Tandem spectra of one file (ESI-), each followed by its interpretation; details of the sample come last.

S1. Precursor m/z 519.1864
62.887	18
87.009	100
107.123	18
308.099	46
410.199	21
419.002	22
Ranked ion formulas (unconfirmed): C28H28FN4O3S- (62% of fragment height). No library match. RT 486 s. Collision energy 40.

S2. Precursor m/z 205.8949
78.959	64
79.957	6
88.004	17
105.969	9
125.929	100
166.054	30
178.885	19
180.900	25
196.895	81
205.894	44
Likely inorganic or metal-containing ion. RT 484 s. Collision energy 40.

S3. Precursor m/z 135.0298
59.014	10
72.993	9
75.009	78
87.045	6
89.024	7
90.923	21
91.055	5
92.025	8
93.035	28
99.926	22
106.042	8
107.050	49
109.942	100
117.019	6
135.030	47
The ion is C4H7O5-. The spectrum may be mixed. RT 480 s. Collision energy 40.

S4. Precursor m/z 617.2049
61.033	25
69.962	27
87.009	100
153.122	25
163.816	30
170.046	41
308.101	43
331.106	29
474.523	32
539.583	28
Tentative composition C22H37N2O18-. Another ion of the same compound would help confirm this. RT 485 s. Collision energy 40.
Peak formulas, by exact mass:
- 87.009 C3H3O3-
- 170.046 C7H8NO4-
- 308.101 C14H16N2O6-•
- 331.106 C17H17NO6-•

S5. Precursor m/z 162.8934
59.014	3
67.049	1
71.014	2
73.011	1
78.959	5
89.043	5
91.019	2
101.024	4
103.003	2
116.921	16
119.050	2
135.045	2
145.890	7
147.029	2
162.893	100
No formula scored well. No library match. RT 480 s. Collision energy 40.

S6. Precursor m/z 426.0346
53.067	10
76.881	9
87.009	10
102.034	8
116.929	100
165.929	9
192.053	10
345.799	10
Likely inorganic or metal-containing ion. RT 481 s. Collision energy 40.

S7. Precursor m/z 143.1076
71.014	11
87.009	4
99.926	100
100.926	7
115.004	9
Likely formula C8H16O2 ([M-H]-, ion C8H15O2-). Much of the strong signal is not assigned to this ion. RT 480 s. Collision energy 40.

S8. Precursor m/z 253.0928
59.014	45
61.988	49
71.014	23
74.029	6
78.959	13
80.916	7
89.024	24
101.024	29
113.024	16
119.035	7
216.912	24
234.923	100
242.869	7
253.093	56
The ion is C9H17O8-. The spectrum may be mixed. RT 482 s. Collision energy 40.

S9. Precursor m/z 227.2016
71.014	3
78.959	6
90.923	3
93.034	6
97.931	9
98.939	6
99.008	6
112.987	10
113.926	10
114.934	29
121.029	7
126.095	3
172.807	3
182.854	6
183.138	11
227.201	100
Tentative composition C14H27O2-. The spectrum may be mixed. RT 483 s. Collision energy 40.

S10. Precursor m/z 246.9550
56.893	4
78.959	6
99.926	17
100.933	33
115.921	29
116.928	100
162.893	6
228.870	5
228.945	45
Likely inorganic or metal-containing ion. RT 478 s. Collision energy 40.

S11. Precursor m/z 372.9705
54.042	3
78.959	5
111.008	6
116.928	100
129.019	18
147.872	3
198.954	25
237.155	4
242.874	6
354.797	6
Likely inorganic or metal-containing ion. RT 478 s. Collision energy 40.

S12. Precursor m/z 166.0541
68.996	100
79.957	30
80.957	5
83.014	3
Tentative composition C5H12NO3S-. This scan alone may not settle the call. Much of the strong signal is not assigned to this ion. RT 485 s. Collision energy 40.

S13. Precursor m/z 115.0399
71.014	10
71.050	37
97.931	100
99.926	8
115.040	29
Likely formula C5H8O3 ([M-H]-, ion C5H7O3-). The spectrum may be mixed. RT 479 s. Collision energy 40.

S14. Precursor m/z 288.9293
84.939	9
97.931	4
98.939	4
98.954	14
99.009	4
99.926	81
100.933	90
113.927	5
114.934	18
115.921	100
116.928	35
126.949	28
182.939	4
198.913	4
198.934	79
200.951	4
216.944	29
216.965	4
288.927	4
Likely inorganic or metal-containing ion. RT 483 s. Collision energy 40.

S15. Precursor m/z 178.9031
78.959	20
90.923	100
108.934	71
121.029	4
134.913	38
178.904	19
Likely inorganic or metal-containing ion. RT 481 s. Collision energy 40.

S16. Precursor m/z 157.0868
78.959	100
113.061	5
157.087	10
Likely inorganic or metal-containing ion. The spectrum may be mixed. RT 483 s. Collision energy 40.

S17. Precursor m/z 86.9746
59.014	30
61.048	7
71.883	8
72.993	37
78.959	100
No formula scored well. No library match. The spectrum may be mixed. RT 484 s. Collision energy 40.

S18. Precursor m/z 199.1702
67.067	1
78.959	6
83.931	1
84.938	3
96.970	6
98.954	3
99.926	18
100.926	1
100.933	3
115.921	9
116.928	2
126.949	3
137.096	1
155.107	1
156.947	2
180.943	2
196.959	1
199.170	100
The ion is C12H23O2-. RT 479 s. Collision energy 40.

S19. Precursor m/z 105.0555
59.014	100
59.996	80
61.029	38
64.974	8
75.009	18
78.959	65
[M-H]- of C4H10O3; a weak lead is Diethylene glycol, OCCOCCO or something close to it. Likely class: Organooxygen compounds. RT 484 s. Collision energy 40.
Chance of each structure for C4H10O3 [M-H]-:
- Diethylene glycol, OCCOCCO, p=0.49
- something else, p=0.51
Peak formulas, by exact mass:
- 59.014 C2H3O2-
- 61.029 C2H5O2-
- 75.009 C2H3O3-

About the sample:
Instrument: Thermo Q Exactive HF-X Orbitrap
Method: data-dependent MS/MS, negative mode
Run type: pooled QC
Run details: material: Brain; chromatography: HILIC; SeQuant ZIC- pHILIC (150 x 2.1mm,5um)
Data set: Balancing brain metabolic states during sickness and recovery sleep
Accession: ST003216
